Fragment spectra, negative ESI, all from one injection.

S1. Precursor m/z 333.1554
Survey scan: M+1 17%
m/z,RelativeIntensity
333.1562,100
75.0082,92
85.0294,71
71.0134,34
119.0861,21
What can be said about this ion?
Ion C15H25O8-, likely [M-H]- of C15H26O8; structure open. Estimated probability 0.73. Retention 9.2 min. Collision energy 40.
Fragment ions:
  333.1562 = precursor
  119.0861 = C9H11-
  85.0294 = C4H5O2-
  75.0082 = C2H3O3-
  71.0134 = C3H3O2-

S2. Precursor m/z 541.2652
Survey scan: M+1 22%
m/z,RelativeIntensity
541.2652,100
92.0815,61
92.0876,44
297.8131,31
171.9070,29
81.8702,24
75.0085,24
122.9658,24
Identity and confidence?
Composition C27H41O11-; not identified further. This scan alone may not settle the call. Some main peaks are unassigned, so the spectrum may be mixed. Retention 9.2 min. Collision energy 40.

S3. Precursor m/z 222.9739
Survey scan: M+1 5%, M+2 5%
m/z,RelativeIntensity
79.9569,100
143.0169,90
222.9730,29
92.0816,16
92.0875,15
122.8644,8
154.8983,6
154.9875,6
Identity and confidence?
Tentative formulas, best first: C6H7O5S2- (score 0.56, explains 55%). If right, neutral C6H8O5S2, [M-H]-. Losses from the precursor: SO3 to 143.0169. Retention 9.3 min. Collision energy 40.

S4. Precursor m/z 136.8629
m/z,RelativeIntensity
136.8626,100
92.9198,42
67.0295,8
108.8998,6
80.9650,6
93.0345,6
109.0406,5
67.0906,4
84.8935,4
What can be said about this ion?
Reads as inorganic or metal-containing ion. Estimated probability 0.80. The spectrum may be mixed. Retention 9.3 min. Collision energy 40.

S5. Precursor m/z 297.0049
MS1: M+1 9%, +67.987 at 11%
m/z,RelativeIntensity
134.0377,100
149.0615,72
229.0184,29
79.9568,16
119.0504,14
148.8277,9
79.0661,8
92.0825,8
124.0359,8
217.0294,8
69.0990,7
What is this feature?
Ion C10H10NaO7S-, likely [M-H+HCOONa]- of C9H10O5S; structure open. Likely class: Organic sulfuric acids and derivatives. This ion alone may not settle the call. Estimated probability 0.87. Retention 9.4 min. Collision energy 40.
Fragment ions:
  229.0184 = C9H9O5S- (loss of CHNaO2)
  149.0615 = C9H9O2-
  134.0377 = C8H6O2-•
  119.0504 = C8H7O-

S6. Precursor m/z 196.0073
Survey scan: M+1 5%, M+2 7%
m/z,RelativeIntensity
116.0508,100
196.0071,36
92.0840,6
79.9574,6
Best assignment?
Ion C8H6NO3S-, likely [M-H]- of C8H7NO3S; structure open. Estimated probability 0.89. Retention 9.4 min. Collision energy 40.
Fragment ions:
  196.0071 = precursor
  116.0508 = C8H6N- (loss of SO3)
Ranked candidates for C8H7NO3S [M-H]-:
  0.14 indole-1-sulfonic acid, O=S(=O)(O)n1ccc2ccccc21
  0.07 1H-indole-7-sulfonic acid, O=S(=O)(O)c1cccc2cc[nH]c12
  0.05 1H-indole-3-sulfonic acid, O=S(=O)(O)c1c[nH]c2ccccc12
  0.74 none of these

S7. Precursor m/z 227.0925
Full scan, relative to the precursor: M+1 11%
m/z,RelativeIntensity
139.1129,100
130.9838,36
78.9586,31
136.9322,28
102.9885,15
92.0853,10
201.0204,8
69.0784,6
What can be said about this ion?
Ion C11H15O5-, likely [M-H]- of C11H16O5; structure open. Some main peaks are unassigned, so the spectrum may be mixed. Retention 9.5 min. Collision energy 40.

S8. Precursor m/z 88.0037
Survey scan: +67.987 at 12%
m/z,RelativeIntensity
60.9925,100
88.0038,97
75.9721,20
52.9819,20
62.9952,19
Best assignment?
Tentative composition C2H2NO3-. Estimated probability 0.51. Retention 9.6 min. Collision energy 40.
Fragment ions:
  88.0038 = precursor
  60.9925 = CHO3- (loss of HCN)
Ranked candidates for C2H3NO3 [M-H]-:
  0.30 Oxamic acid, NC(=O)C(=O)O
  0.70 none of these

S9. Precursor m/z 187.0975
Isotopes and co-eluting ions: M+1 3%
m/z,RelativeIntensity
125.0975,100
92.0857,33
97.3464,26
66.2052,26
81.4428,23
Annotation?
Composition C9H15O4-; not identified further. This scan alone may not settle the call. Some main peaks are unassigned, so the spectrum may be mixed. Retention 9.6 min. Collision energy 40.

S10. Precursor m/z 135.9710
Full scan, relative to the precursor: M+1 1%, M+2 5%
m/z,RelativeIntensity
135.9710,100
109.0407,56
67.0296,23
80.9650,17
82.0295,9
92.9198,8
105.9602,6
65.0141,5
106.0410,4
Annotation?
Ion C2H2NO4S-, likely [M-H]- of C2H3NO4S; structure open. Retention 9.7 min. Collision energy 40.

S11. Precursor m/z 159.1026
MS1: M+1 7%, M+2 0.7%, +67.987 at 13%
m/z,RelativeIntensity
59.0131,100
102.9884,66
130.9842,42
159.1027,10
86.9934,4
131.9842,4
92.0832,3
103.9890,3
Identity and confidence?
Composition C8H15O3-; not identified further. Some main peaks are unassigned, so the spectrum may be mixed. Retention 9.7 min. Collision energy 40.

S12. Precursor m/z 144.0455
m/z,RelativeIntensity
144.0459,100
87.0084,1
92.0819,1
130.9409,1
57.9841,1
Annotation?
Tentative composition C9H6NO-. Retention 9.7 min. Collision energy 40.

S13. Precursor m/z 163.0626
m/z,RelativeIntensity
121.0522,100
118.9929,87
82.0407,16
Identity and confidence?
Tentative composition C7H7N4O-. Estimated probability 0.60. The spectrum may be mixed. Retention 9.8 min. Collision energy 40.
Fragment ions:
  121.0522 = C5H5N4- (loss of C2H2O)
  82.0407 = C3H4N3- (loss of C4H3NO)

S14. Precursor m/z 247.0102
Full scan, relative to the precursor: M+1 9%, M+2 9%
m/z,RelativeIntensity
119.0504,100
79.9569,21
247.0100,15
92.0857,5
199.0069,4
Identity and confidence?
Tentative composition C9H11O4S2-. Estimated probability 0.59. Retention 9.9 min. Collision energy 40.
Fragment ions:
  247.0100 = precursor
  199.0069 = C8H7O4S- (loss of CH4S)
  119.0504 = C8H7O-

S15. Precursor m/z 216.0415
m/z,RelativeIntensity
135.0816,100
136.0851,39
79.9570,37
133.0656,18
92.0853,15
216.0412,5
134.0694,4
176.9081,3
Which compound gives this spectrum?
Ion C9H11O4S-, likely [M-H]- of C9H12O4S; structure open. What was isolated is the M+1 isotope of that ion. Estimated probability 0.75. Retention 9.9 min. Collision energy 40.

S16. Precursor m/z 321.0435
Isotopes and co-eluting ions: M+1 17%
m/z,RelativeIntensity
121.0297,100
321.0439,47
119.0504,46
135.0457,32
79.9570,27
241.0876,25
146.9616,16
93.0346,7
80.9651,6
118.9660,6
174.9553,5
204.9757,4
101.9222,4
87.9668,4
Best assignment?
[M-H]- of C15H14O6S; a weak lead is O=S(=O)(O)Oc1ccc(C2COc3cc(O)ccc3C2)cc1 or something close to it. Estimated probability 0.52. Retention 10.0 min. Collision energy 40.
Fragment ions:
  321.0439 = precursor
  241.0876 = C15H13O3- (loss of SO3)
  135.0457 = C8H7O2-
  121.0297 = C7H5O2-
  119.0504 = C8H7O-
  93.0346 = C6H5O-
  80.9651 = HO3S-
Ranked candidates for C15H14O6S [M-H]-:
  0.29 O=S(=O)(O)Oc1ccc(C2COc3cc(O)ccc3C2)cc1
  0.03 O=S(=O)(O)Oc1ccc(C2CCc3ccc(O)cc3O2)cc1 (in silico)
  0.68 none of these

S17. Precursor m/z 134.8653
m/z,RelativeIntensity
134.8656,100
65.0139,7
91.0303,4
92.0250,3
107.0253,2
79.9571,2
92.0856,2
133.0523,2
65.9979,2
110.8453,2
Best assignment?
Unassigned. Retention 10.0 min. Collision energy 40.

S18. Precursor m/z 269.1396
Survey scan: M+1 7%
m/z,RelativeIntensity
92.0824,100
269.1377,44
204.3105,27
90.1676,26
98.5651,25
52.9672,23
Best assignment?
Composition C14H21O5-; not identified further. This scan alone may not settle the call. Some main peaks are unassigned, so the spectrum may be mixed. Retention 10.1 min. Collision energy 40.

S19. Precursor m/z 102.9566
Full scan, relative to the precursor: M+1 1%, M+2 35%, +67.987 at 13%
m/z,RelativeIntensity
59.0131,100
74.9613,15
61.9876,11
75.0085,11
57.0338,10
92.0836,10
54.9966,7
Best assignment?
Losses from the precursor: CO to 74.9613. Retention 10.1 min. Collision energy 40.

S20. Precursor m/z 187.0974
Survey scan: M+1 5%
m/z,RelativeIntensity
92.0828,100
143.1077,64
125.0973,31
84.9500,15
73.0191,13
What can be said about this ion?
Ion C9H15O4-, likely [M-H]- of C9H16O4; structure open. Some main peaks are unassigned, so the spectrum may be mixed. Retention 10.2 min. Collision energy 40.

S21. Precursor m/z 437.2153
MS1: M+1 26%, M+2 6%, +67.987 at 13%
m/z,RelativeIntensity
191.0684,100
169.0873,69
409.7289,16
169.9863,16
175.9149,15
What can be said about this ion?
Tentatively TXB2, CCCCCC(O)C=CC1OC(O)CC(O)C1CC=CCCCC(=O)O (C20H34O6, [M-H+HCOONa]-). Likely class: Fatty Acyls. This ion alone may not settle the call. Estimated probability 0.65. Retention 10.4 min. Collision energy 40.
Fragment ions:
  191.0684 = C9H12NaO3-
  169.0873 = C9H13O3-

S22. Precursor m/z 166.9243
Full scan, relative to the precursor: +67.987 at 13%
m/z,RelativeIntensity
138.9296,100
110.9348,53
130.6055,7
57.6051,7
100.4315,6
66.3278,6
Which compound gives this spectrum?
Reads as inorganic or metal-containing ion. Estimated probability 0.80. Retention 10.5 min. Collision energy 40.

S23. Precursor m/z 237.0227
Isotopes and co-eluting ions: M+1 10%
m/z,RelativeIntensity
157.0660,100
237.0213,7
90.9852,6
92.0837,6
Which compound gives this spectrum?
Ion C11H9O4S-, likely [M-H]- of C11H10O4S; structure open. Estimated probability 0.74. Retention 10.5 min. Collision energy 40.
Fragment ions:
  237.0213 = precursor
  157.0660 = C11H9O- (loss of SO3)
  90.9852 = C2H3O2S-

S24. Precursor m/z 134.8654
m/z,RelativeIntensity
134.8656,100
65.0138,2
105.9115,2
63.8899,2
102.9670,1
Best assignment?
Reads as inorganic or metal-containing ion. Estimated probability 0.65. Retention 10.6 min. Collision energy 40.

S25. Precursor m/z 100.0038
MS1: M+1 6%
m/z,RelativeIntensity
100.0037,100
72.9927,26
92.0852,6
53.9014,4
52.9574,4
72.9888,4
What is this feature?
Tentative formulas, best first: C3H2NO3- (score 0.75, explains 37%). If right, neutral C3H3NO3, [M-H]-. Losses from the precursor: HCN to 72.9927. Retention 10.6 min. Collision energy 40.

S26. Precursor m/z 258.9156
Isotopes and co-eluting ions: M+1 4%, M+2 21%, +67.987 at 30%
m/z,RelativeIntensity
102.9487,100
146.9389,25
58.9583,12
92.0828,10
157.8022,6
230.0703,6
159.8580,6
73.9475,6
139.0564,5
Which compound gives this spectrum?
Reads as inorganic or metal-containing ion. Estimated probability 0.80. Retention 10.6 min. Collision energy 40.

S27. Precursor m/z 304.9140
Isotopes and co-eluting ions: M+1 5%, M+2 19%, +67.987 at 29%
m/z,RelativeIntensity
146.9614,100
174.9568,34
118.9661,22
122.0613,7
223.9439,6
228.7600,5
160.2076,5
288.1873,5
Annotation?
Reads as inorganic or metal-containing ion. Estimated probability 0.80. Retention 10.7 min. Collision energy 40.

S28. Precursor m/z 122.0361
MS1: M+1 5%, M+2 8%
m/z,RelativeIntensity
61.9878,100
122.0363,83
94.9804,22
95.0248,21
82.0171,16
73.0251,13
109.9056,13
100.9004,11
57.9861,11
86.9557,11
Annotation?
Losses from the precursor: HCN to 95.0248. Retention 10.7 min. Collision energy 40.

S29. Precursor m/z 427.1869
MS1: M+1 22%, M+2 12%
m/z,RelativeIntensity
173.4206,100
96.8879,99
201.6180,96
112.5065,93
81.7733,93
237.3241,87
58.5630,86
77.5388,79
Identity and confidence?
Tentative composition C20H33ClNaO6-. This ion alone may not settle the call. Some main peaks are unassigned, so the spectrum may be mixed. Retention 10.8 min. Collision energy 40.

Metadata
Organism or sample type: Canis lupus familiaris
Instrument: Thermo Q Exactive Orbitrap
Study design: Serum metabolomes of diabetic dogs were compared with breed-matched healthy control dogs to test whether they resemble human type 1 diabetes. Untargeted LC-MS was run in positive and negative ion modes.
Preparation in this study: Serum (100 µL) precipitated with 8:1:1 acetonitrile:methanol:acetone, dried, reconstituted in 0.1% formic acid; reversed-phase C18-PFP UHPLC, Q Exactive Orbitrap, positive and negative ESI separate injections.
Material: serum
Run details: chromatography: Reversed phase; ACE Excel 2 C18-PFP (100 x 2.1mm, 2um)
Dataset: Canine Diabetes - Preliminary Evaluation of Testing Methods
